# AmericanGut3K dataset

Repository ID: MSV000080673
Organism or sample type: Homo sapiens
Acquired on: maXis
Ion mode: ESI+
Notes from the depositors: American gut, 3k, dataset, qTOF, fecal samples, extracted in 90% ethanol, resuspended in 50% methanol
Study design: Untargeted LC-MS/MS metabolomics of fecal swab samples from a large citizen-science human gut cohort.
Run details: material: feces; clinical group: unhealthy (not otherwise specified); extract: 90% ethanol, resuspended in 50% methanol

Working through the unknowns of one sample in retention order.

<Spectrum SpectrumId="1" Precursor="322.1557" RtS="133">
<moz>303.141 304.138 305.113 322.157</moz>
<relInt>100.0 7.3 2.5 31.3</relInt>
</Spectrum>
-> Ion formula probably C19H20N3O2+. This scan alone may not settle the call.

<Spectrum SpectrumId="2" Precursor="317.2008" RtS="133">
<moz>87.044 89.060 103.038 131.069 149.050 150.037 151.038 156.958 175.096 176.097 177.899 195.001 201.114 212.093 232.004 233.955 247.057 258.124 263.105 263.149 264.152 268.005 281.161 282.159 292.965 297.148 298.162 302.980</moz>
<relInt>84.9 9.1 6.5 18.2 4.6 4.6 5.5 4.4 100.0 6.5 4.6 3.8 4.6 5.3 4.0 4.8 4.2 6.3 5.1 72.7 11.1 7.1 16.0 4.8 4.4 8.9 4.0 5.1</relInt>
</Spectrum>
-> Small ions: 89.060 C4H9O2+, 87.044 C4H7O2+. Formula: undetermined. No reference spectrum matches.

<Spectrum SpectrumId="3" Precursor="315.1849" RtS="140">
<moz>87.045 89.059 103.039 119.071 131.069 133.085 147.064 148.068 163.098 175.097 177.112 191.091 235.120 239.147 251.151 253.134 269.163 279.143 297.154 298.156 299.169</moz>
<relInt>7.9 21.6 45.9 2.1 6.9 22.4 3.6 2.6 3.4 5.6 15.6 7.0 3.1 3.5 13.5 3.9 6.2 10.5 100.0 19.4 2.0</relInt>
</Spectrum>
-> Likely magnesium adduct ion: MgC15H31O3S+.

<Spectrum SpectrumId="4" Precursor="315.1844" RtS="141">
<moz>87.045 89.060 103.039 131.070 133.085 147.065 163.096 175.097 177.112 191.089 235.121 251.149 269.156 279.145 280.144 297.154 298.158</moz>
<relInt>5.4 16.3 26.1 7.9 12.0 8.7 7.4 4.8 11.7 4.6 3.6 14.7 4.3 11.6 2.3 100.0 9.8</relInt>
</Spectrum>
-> Likely magnesium adduct ion: MgC15H31O3S+.

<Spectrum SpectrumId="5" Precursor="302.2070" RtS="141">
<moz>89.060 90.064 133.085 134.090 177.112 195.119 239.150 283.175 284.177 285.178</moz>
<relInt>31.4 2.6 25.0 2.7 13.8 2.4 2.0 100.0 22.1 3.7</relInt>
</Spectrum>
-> Likely magnesium adduct ion: MgC16H31O2Na+.

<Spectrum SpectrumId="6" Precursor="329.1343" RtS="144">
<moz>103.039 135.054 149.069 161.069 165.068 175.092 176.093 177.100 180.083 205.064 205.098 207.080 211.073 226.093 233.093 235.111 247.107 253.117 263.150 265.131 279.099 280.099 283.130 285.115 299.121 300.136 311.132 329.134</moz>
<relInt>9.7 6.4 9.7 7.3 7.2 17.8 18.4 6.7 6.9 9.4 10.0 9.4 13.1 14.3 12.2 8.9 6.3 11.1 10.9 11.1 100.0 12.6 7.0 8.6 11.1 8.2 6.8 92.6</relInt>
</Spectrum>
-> Composition C14H21N2O7+; not identified further. This scan alone may not settle the call.

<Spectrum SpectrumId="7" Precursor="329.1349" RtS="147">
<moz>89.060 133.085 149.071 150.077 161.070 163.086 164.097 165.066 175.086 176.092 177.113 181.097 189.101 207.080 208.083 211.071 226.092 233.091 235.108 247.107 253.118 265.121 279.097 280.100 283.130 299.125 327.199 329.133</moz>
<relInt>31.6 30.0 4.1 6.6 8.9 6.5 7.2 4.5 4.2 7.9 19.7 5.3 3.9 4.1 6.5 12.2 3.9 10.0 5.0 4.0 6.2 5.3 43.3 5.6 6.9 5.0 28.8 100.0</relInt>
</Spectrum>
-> Likely formula C14H20N2O7 ([M+H]+, ion C14H21N2O7+). This scan alone may not settle the call.
Possible structures for C14H20N2O7 [M+H]+ (probability): CC=C(NC1=C(OC)C(=NCC(=O)O)CC(O)(CO)C1)C(=O)O (0.17) | COC1=C(NC(C(=O)O)C(C)O)C=C(CO)CC1=NCC(=O)O (in silico) (0.06) | not listed (0.77)
Fragment ions: 89.060: C4H9O2+ | 133.085: C6H13O3+ | 149.071: C8H9N2O+ | 150.077: C5H12NO4+ | 161.070: C9H9N2O+ | 163.086: C9H11N2O+ | 165.066: C8H9N2O2+ | 175.086: C10H11N2O+ | 176.092: C7H14NO4+ | 181.097: C9H13N2O2+ | 189.101: C11H13N2O+ | 208.083: C10H12N2O3+• | 211.071: C9H11N2O4+ | 226.092: C7H16NO7+ | 233.091: C12H13N2O3+ loss of C2H8O4 | 235.108: C12H15N2O3+ loss of C2H6O4 | 247.107: C13H15N2O3+ loss of CH6O4 | 253.118: C12H17N2O4+ loss of C2H4O3 | 279.097: C13H15N2O5+ loss of CH6O2 | 283.130: C13H19N2O5+ loss of CH2O2 | 299.125: C13H19N2O6+ loss of CH2O | 329.133: C14H21N2O7+ (precursor)

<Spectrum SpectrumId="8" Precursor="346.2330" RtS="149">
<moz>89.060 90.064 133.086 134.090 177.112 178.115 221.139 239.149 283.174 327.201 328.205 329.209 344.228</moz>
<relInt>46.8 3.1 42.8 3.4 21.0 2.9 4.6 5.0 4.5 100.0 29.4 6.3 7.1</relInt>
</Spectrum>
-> Small ions: 133.086 C6H13O3+, 89.060 C4H9O2+. Commonly read as 133.086 (polyethylene glycol unit), 89.060 (polyethylene glycol unit), though other structures fit. Formula: undetermined. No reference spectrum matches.

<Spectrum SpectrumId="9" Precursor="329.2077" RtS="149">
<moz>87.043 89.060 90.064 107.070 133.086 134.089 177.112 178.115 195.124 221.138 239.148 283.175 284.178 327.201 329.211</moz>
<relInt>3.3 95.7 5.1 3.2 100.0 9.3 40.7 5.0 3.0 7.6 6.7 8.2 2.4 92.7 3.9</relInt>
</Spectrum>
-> Small ions: 133.086 C6H13O3+, 89.060 C4H9O2+. Commonly read as 133.086 (polyethylene glycol unit), 89.060 (polyethylene glycol unit), though other structures fit. Formula: undetermined. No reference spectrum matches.

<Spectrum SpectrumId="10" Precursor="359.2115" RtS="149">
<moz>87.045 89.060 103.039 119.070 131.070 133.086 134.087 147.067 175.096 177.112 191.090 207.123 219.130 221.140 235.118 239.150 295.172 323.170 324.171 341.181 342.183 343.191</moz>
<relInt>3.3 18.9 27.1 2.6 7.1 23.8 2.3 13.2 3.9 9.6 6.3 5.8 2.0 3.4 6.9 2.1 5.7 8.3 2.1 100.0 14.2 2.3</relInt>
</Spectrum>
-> Likely magnesium adduct ion: MgC17H35O4S+.

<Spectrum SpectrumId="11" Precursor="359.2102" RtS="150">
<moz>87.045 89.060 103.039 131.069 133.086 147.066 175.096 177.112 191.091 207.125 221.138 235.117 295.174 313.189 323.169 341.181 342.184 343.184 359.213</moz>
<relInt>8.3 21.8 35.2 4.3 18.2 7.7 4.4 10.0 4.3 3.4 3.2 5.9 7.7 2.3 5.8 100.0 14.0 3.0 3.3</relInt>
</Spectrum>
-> Likely magnesium adduct ion: MgC17H35O4S+.

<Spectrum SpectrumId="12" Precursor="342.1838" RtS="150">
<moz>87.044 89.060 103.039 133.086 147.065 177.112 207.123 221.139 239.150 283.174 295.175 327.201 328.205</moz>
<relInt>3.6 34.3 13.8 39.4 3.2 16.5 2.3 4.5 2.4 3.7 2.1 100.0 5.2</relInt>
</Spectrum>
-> Likely magnesium adduct ion: MgC18H28N3S+.

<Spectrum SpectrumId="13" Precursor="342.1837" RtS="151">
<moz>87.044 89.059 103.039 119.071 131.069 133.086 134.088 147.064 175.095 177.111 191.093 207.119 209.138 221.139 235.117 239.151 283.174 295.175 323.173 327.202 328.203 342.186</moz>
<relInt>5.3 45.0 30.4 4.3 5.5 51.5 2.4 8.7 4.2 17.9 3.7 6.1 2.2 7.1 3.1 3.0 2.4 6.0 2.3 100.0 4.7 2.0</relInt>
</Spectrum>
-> Likely magnesium adduct ion: MgC18H28N3S+.

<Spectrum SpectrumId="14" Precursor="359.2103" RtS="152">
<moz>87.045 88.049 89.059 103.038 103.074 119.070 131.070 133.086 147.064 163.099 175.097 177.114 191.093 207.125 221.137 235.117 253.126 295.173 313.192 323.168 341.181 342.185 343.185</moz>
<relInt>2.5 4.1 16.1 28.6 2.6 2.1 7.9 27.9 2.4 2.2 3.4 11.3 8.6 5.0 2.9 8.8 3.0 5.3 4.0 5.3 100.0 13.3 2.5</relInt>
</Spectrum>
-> Likely magnesium adduct ion: MgC17H35O4S+.

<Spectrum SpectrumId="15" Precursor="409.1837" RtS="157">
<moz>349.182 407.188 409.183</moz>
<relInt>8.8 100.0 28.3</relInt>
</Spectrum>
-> Ion formula probably C16H34KO9+. Another ion of the same compound would help confirm this. Some main peaks are unassigned, so the spectrum may be mixed.

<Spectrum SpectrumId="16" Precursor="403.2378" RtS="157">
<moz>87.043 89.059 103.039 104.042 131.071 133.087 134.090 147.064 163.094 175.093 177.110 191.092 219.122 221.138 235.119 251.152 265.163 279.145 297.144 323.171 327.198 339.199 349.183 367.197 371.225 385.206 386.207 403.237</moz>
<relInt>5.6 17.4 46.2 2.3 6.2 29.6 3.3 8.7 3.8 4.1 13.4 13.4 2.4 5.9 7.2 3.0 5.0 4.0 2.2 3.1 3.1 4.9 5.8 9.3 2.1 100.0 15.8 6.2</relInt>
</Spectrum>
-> Likely magnesium adduct ion: MgC14H36N4O6Na+.

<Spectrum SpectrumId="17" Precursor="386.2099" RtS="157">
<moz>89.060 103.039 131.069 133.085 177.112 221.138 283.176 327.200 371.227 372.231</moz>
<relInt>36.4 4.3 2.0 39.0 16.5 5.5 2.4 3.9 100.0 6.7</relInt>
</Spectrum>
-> Likely magnesium adduct ion: MgC13H34N2O9+. This scan alone may not settle the call.

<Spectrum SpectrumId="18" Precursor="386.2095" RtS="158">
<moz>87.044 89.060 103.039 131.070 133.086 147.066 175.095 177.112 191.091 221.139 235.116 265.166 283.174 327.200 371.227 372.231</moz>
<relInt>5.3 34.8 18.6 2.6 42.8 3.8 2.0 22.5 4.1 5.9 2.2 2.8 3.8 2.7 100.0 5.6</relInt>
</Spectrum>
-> Likely magnesium adduct ion: MgC13H34N2O9+.

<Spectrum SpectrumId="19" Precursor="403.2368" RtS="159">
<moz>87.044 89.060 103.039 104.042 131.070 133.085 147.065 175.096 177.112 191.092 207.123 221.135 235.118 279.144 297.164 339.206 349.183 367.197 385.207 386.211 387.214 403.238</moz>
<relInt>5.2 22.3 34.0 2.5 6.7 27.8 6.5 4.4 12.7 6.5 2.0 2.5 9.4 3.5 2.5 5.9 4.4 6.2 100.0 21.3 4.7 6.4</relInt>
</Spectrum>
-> Likely magnesium adduct ion: MgC14H36N4O6Na+.
